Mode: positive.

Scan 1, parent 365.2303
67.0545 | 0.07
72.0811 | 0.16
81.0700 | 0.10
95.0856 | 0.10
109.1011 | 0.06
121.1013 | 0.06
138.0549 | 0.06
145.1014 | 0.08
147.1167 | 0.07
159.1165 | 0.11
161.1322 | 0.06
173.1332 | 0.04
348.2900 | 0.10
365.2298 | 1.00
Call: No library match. Formula: undetermined. Small ions: 161.1322 C12H17+, 159.1165 C12H15+, 147.1167 C11H15+, 145.1014 C11H13+, 138.0549 C7H8NO2+, 121.1013 C9H13+, 109.1011 C8H13+, 95.0856 C7H11+, 81.0700 C6H9+, 72.0811 C4H10N+, 67.0545 C5H7+. RT 315 s.

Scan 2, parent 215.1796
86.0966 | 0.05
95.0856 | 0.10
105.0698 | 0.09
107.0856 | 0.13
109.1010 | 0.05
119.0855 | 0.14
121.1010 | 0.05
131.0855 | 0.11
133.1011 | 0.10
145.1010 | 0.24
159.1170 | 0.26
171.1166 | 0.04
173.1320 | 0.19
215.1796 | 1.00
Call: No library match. Formula: undetermined. Mass differences fit C3H6 to 173.1320, C4H8 to 159.1170. Small ions: 173.1320 C13H17+, 171.1166 C13H15+, 159.1170 C12H15+, 145.1010 C11H13+, 133.1011 C10H13+, 131.0855 C10H11+, 121.1010 C9H13+, 119.0855 C9H11+, 109.1010 C8H13+, 107.0856 C8H11+, 105.0698 C8H9+, 95.0856 C7H11+. RT 315 s.

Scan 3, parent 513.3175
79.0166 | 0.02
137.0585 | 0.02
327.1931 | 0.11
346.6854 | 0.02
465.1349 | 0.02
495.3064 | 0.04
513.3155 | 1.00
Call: Best ion formula, uncertain: C29H46NaO6+. Estimated probability 0.71. RT 315 s.
Peak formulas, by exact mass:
  327.1931 C19H28NaO3+
  495.3064 C29H44NaO5+ (loss of H2O)
  513.3155 C29H46NaO6+ (precursor)

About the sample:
Organism or sample type: Homo sapiens
MS platform: Q Exactive
Preparation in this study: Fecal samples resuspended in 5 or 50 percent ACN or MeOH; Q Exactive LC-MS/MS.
Sample: material: feces; extract: 50% methanol
Project: Fecal characterization test dataset
MassIVE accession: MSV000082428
